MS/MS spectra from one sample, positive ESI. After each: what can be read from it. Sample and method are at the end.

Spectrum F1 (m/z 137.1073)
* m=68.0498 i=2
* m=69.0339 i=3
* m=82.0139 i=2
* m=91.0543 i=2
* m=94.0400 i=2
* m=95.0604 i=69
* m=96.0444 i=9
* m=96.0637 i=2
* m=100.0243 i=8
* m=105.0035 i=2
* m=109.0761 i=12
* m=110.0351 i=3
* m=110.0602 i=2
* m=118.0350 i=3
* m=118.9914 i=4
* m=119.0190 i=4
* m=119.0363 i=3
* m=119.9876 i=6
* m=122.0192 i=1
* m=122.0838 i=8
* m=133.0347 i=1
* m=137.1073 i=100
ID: Ion C8H13N2+, likely [M+H]+ of C8H12N2; structure open. Estimated probability 0.77. Elutes at 0.3 min.
Peaks:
  95.0604: C5H7N2+ loss of C3H6
  109.0761: C6H9N2+ loss of C2H4
  122.0838: C7H10N2+•
  137.1073: C8H13N2+ (precursor)

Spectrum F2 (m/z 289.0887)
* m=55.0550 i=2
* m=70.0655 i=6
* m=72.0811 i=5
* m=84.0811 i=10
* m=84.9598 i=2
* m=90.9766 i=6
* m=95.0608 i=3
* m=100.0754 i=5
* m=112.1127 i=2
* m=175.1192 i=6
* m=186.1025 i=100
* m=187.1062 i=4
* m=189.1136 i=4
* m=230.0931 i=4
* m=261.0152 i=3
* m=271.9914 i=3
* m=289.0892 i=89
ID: Fragments with one fitting formula: 84.0811 C5H10N+, 72.0811 C4H10N+, 70.0655 C4H8N+. Elutes at 0.3 min.

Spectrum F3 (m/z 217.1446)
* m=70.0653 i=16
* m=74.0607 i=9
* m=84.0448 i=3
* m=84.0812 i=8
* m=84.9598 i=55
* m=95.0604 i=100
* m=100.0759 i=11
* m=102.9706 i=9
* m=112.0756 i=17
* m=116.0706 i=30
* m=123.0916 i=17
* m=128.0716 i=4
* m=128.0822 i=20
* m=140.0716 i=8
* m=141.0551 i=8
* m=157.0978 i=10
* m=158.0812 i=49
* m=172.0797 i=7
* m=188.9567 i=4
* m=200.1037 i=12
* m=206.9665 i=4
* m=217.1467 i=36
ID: Fragments with one fitting formula: 157.0978 C7H13N2O2+, 123.0916 C7H11N2+, 95.0604 C5H7N2+, 84.0812 C5H10N+, 70.0653 C4H8N+. Possible markers: 70.0653 (proline immonium). Elutes at 0.3 min.

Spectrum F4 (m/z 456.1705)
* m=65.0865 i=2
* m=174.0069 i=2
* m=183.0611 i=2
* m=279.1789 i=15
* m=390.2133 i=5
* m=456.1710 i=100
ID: Ion C17H31N5NaO4S2+, likely [M+Na]+ of C17H31N5O4S2; structure open. This ion alone may not settle the call. Estimated probability 0.81. Elutes at 0.4 min.
Peaks:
  279.1789: C12H24N4NaO2+
  456.1710: C17H31N5NaO4S2+ (precursor)

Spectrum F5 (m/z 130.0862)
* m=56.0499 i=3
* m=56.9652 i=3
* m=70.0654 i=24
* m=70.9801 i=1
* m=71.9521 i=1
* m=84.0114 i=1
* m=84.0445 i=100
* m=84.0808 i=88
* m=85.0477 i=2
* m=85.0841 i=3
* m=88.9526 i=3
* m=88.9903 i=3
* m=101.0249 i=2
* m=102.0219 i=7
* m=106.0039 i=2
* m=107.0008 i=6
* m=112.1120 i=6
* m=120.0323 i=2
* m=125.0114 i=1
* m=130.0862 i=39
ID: Tentatively Pipecolic acid, O=C(O)C1CCCCN1 (C6H11NO2, [M+H]+). Class: Carboxylic acids and derivatives. Estimated probability 0.68. Elutes at 0.3 min.
Peaks:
  70.0654: C4H8N+ loss of C2H4O2
  84.0445: C4H6NO+ loss of C2H6O
  84.0808: C5H10N+ loss of CH2O2
  130.0862: C6H12NO2+ (precursor)
Possible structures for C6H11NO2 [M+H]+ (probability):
  Pipecolic acid, O=C(O)C1CCCCN1 0.68
  none of these 0.32

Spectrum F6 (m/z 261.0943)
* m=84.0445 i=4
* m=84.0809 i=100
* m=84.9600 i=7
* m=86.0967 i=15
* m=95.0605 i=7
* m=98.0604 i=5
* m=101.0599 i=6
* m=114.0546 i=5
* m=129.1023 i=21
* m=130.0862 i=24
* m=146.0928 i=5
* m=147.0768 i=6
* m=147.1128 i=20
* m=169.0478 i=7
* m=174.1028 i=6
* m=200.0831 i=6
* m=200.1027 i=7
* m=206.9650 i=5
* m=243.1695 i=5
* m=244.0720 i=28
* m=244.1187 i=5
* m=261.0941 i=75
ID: Fragments with one fitting formula: 130.0862 C6H12NO2+, 129.1023 C6H13N2O+, 101.0599 C5H9O2+, 95.0605 C5H7N2+, 86.0967 C5H12N+, 84.0809 C5H10N+. Possible markers: 84.0809 (lysine or pipecolate immonium). Elutes at 0.3 min.

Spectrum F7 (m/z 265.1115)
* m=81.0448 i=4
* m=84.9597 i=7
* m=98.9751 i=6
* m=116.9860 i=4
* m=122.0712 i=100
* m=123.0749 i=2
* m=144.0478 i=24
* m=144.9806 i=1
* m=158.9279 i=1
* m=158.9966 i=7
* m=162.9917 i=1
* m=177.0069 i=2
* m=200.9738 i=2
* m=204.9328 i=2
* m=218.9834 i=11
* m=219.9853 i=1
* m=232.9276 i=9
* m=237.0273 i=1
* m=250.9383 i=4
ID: Composition C12H17N4OS+; not identified further. Class: Diazines. This scan alone may not settle the call. Estimated probability 0.98. Elutes at 0.3 min.
Peaks:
  122.0712: C6H8N3+
  144.0478: C6H10NOS+

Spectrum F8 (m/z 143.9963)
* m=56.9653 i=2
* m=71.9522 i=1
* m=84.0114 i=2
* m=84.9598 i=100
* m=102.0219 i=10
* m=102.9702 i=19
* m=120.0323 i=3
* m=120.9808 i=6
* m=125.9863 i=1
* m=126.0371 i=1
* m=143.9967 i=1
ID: Reads as calcium adduct ion (CaC4H5N2Na+). Estimated probability 0.80. Elutes at 0.2 min.

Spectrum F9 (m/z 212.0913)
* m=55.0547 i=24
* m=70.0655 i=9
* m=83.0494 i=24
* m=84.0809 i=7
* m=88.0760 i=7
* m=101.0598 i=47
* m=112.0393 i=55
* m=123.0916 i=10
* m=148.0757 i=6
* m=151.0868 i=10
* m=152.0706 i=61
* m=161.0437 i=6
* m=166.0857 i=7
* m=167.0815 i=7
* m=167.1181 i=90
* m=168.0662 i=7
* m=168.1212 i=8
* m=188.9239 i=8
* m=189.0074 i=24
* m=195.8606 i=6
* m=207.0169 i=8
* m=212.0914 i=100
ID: Ion C10H14NO4+, likely [M+H]+ of C10H13NO4; structure open. Estimated probability 0.80. Elutes at 0.4 min.
Peaks:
  55.0547: C4H7+
  70.0655: C4H8N+
  83.0494: C5H7O+
  84.0809: C5H10N+
  88.0760: C4H10NO+
  101.0598: C5H9O2+
  112.0393: C5H6NO2+
  148.0757: C9H10NO+ loss of CH2O2 + H2O
  152.0706: C8H10NO2+ loss of C2H4O2
  166.0857: C9H12NO2+ loss of CH2O2
  168.0662: C8H10NO3+ loss of C2H4O
  212.0914: C10H14NO4+ (precursor)

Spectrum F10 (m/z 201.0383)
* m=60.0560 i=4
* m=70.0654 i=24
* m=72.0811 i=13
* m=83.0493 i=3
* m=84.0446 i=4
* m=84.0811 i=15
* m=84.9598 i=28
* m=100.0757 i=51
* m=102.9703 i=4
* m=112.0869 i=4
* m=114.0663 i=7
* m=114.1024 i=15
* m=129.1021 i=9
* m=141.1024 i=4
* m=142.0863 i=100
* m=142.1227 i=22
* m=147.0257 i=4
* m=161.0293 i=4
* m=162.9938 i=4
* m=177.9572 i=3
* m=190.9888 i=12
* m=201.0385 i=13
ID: Unknown. Elutes at 0.3 min.

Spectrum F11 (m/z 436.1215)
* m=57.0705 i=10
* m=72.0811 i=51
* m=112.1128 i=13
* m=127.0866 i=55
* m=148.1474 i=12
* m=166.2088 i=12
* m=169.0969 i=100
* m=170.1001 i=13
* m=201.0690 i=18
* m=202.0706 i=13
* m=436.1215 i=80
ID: Fragments with one fitting formula: 127.0866 C6H11N2O+, 72.0811 C4H10N+, 57.0705 C4H9+. Elutes at 0.4 min.

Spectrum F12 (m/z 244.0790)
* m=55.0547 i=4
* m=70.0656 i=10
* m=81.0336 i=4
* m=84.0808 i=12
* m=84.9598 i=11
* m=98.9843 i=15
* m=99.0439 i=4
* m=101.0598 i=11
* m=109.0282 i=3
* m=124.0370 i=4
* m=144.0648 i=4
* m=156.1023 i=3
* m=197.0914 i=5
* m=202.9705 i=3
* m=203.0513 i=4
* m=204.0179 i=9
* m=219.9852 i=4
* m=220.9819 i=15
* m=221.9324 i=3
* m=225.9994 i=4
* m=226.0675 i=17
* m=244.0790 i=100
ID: Ion formula probably C8H15NNaO6+. Estimated probability 0.65. Elutes at 0.3 min.
Peaks:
  55.0547: C4H7+
  70.0656: C4H8N+
  81.0336: C5H5O+
  84.0808: C5H10N+
  99.0439: C5H7O2+
  101.0598: C5H9O2+
  109.0282: C6H5O2+
  124.0370: C4H7NNaO2+
  144.0648: C6H10NO3+
  244.0790: C8H15NNaO6+ (precursor)

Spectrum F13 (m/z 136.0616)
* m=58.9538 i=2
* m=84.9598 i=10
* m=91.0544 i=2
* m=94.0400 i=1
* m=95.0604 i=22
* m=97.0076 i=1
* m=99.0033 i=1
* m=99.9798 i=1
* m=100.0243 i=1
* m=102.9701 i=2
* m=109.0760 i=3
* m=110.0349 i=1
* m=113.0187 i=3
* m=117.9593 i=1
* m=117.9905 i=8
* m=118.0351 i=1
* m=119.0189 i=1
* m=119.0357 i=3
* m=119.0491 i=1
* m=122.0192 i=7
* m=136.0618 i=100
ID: Composition C5H6N5+; not identified further. Elutes at 0.3 min.

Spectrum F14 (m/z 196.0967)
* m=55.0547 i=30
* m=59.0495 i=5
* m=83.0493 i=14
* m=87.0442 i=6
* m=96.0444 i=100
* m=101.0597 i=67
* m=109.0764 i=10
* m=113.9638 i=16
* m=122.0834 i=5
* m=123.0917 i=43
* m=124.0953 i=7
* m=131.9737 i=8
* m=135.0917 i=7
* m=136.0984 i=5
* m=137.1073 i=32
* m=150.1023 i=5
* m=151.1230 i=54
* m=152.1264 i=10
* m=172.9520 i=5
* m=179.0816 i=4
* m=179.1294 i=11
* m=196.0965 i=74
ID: Ion formula probably C10H14NO3+. Estimated probability 0.78. Elutes at 0.4 min.
Peaks:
  55.0547: C4H7+
  59.0495: C3H7O+
  83.0493: C5H7O+
  87.0442: C4H7O2+
  96.0444: C5H6NO+
  101.0597: C5H9O2+ loss of C5H5NO
  196.0965: C10H14NO3+ (precursor)
Possible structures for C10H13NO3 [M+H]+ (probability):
  5-(4-oxo-1-pyridinyl)pentanoic acid, O=C(O)CCCCn1ccc(=O)cc1 0.11
  none of these 0.89

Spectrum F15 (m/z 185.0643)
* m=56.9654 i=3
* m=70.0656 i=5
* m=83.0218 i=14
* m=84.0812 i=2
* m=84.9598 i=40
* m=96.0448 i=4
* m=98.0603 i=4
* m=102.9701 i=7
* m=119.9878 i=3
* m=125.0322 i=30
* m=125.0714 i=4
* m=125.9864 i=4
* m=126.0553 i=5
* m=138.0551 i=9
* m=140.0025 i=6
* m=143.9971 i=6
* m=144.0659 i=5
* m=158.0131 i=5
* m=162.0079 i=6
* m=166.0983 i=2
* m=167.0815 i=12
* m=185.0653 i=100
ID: Unknown. Elutes at 0.3 min.

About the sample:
Organism or sample type: Rattus norvegicus
Instrument: Q Exactive
Preparation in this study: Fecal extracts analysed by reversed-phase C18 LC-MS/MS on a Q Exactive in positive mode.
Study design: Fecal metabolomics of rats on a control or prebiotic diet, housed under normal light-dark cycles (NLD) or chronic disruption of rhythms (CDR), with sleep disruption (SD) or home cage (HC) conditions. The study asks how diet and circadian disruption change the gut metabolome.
Treatment: control diet
Material: feces
Setting: chronic disruption of rhythms
Title: ONR Primary - Rat - fecal
